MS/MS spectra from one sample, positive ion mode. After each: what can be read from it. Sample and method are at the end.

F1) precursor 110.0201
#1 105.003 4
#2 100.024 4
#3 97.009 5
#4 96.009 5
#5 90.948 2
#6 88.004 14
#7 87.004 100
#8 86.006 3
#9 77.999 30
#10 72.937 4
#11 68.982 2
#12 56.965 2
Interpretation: Likely magnesium adduct ion: MgC2H4N3O+. Observed at 4.4 min.

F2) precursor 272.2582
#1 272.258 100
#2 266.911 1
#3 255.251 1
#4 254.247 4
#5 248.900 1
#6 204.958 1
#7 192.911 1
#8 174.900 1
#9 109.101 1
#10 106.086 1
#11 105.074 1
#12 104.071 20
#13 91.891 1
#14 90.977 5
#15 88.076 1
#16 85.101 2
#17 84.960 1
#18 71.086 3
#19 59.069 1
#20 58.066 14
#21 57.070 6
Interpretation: [M+H]+ of C16H33NO2; probably 2-(Dodecyldimethylammonio)acetate, CCCCCCCCCCCC[N+](C)(C)CC(=O)[O-] or a near isomer. Observed at 4.4 min.
Candidates for C16H33NO2 [M+H]+, with the chance of each: 2-(Dodecyldimethylammonio)acetate, CCCCCCCCCCCC[N+](C)(C)CC(=O)[O-] (71%); other (29%)
Peak formulas, by exact mass: 57.070 = C4H9+; 58.066 = C3H8N+; 71.086 = C5H11+; 85.101 = C6H13+; 104.071 = C4H10NO2+; 254.247 = C16H32NO+ (H2O lost); 272.258 = C16H34NO2+ precursor

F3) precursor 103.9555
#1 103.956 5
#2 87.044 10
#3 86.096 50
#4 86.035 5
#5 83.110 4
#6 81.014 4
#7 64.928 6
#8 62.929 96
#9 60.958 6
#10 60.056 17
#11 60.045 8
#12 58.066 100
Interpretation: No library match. Formula: undetermined. Observed at 4.5 min.

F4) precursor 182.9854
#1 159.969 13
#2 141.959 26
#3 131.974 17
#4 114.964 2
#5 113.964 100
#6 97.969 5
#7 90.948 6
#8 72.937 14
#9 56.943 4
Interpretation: Likely inorganic or metal-containing ion. Observed at 4.5 min.

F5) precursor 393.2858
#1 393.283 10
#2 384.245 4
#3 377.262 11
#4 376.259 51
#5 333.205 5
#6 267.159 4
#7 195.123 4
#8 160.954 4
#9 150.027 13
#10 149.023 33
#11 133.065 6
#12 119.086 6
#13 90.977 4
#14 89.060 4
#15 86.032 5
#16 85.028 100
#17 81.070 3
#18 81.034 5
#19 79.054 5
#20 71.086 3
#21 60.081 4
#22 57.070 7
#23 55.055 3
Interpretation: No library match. Formula: undetermined. Losses from the precursor: NH3 to 376.259. Low-mass fragments fit 119.086 C9H11+, 85.028 C4H5O2+, 57.070 C4H9+. Commonly read as 85.028 (the acylcarnitine marker), though other structures fit. Observed at 4.7 min.

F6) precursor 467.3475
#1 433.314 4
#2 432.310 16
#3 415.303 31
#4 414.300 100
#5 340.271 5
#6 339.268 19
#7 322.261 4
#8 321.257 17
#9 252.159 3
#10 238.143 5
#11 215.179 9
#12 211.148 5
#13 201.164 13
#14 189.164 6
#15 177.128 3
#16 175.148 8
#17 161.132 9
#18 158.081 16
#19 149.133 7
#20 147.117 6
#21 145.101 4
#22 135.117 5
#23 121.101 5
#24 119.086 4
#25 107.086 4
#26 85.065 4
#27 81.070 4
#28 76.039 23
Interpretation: [M+NH4]+ of C26H43NO5; probably Glycoursodeoxycholic acid, CC(CCC(=O)NCC(=O)O)C1CCC2C3C(O)CC4CC(O)CCC4(C)C3CCC12C or a near isomer. Likely class: Steroids and steroid derivatives. Observed at 4.4 min.
Peak formulas, by exact mass: 76.039 = C2H6NO2+; 81.070 = C6H9+; 121.101 = C9H13+; 135.117 = C10H15+; 145.101 = C11H13+; 147.117 = C11H15+; 149.133 = C11H17+; 158.081 = C7H12NO3+; 161.132 = C12H17+; 175.148 = C13H19+; 189.164 = C14H21+; 201.164 = C15H21+; 211.148 = C16H19+; 215.179 = C16H23+; 238.143 = C13H20NO3+; 321.257 = C24H33+; 339.268 = C24H35O+; 414.300 = C26H40NO3+ (2 H2O + NH3 lost); 432.310 = C26H42NO4+ (H2O + NH3 lost)

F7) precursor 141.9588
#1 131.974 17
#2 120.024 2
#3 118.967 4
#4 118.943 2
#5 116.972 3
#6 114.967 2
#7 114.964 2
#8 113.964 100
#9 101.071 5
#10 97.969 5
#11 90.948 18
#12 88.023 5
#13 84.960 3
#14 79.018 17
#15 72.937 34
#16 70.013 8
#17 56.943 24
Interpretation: Likely inorganic or metal-containing ion. Observed at 4.4 min.

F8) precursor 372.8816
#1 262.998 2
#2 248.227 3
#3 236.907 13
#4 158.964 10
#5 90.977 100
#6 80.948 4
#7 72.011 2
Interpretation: Likely inorganic or metal-containing ion. Observed at 4.6 min.

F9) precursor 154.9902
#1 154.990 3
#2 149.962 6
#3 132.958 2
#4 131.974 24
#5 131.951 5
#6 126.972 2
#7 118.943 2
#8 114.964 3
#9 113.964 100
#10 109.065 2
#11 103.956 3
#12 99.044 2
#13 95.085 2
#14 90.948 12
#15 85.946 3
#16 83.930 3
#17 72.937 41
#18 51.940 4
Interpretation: Likely inorganic or metal-containing ion. Observed at 4.7 min.

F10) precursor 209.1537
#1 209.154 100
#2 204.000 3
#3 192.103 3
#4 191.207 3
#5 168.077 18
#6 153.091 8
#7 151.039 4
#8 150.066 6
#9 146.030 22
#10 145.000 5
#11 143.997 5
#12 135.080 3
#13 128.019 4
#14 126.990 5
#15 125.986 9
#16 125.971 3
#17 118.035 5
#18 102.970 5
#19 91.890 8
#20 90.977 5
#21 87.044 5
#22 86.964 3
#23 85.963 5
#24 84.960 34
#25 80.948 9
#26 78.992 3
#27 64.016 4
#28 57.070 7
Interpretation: Tentative composition C13H21O2+. Another ion of the same compound would help confirm this. Observed at 4.3 min.

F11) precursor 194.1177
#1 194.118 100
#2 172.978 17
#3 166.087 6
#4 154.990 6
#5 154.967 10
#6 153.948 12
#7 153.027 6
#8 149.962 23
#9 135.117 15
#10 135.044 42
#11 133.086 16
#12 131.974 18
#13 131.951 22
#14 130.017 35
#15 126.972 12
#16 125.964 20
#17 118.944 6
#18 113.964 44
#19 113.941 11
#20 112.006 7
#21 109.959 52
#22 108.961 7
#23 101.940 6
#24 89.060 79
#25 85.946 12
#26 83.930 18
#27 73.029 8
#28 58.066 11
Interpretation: Tentative composition C11H16NO2+. Much of the strong signal is not assigned to this ion. Observed at 4.7 min.

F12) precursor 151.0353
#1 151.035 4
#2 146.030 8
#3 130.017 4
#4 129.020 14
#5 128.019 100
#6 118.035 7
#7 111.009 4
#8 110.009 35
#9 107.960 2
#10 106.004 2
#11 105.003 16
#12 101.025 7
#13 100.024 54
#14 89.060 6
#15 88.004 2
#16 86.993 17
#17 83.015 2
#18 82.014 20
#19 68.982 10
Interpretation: Likely magnesium adduct ion: MgC5H7N2O2+. Observed at 4.6 min.

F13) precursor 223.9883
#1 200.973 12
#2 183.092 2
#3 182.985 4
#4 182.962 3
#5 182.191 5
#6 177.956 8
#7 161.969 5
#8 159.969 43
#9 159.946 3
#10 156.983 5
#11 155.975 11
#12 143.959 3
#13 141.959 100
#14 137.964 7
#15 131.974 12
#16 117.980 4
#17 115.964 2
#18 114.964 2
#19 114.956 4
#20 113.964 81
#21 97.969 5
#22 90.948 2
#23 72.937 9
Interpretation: Likely inorganic or metal-containing ion. Observed at 4.6 min.

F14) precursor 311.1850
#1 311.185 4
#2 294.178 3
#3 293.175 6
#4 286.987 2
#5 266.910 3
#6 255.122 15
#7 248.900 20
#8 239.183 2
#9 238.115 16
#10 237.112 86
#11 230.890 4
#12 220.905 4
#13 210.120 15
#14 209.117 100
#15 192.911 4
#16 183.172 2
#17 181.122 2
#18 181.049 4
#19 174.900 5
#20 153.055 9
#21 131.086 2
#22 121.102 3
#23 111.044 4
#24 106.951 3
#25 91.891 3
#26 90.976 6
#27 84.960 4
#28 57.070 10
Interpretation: Ion C17H27O5+, likely [M+H]+ of C17H26O5; structure open. Observed at 4.6 min.
Peak formulas, by exact mass: 57.070 = C4H9+; 153.055 = C8H9O3+; 181.049 = C9H9O4+; 209.117 = C12H17O3+; 237.112 = C13H17O4+ (C4H10O lost); 255.122 = C13H19O5+ (C4H8 lost); 293.175 = C17H25O4+ (H2O lost); 311.185 = C17H27O5+ precursor

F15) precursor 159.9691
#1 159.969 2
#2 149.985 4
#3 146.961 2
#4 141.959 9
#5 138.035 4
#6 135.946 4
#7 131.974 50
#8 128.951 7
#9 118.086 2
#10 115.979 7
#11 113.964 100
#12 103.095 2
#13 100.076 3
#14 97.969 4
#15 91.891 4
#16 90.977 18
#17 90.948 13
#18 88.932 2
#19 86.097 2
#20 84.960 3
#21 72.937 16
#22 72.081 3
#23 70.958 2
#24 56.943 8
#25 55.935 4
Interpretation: Likely inorganic or metal-containing ion. Observed at 4.5 min.

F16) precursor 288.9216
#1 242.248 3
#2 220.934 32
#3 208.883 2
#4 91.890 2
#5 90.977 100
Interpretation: Likely inorganic or metal-containing ion. Observed at 4.6 min.

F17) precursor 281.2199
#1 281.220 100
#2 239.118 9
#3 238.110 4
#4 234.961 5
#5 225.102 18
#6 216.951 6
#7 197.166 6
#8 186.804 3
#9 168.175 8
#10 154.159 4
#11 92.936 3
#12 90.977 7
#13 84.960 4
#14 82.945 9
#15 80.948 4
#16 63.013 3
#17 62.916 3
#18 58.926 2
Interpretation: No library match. Formula: undetermined. Low-mass fragments fit 168.175 C11H22N+, 154.159 C10H20N+. Observed at 4.4 min.

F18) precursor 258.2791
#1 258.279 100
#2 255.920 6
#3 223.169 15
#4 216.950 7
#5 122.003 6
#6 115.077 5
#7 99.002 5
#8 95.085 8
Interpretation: Tentative composition C16H36NO+. This scan alone may not settle the call. Observed at 4.5 min.

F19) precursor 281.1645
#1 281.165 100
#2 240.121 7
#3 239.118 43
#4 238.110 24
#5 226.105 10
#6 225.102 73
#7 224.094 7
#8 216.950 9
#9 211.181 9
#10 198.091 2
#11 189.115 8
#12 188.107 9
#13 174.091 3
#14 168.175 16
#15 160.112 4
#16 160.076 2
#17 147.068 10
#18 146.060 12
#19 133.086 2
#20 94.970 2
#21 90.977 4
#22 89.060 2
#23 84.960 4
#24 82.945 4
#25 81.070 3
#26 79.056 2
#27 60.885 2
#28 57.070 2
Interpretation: Tentative composition C18H21N2O+. Observed at 4.5 min.
Peak formulas, by exact mass: 81.070 = C6H9+; 146.060 = C9H8NO+; 147.068 = C9H9NO+•; 160.112 = C11H14N+; 174.091 = C11H12NO+; 188.107 = C12H14NO+ (C6H7N lost); 189.115 = C12H15NO+•; 225.102 = C14H13N2O+ (C4H8 lost); 238.110 = C15H14N2O+•; 239.118 = C15H15N2O+ (C3H6 lost); 281.165 = C18H21N2O+ precursor

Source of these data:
Sample origin: Homo sapiens
Instrument: Q Exactive
Study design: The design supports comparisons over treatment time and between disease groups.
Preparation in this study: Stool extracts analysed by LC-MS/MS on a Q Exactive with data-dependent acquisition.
Sample metadata: clinical group: Crohn's disease; material: feces; time: week 0
Dataset: Untargeted Metabolomics Samples UCSD
Repository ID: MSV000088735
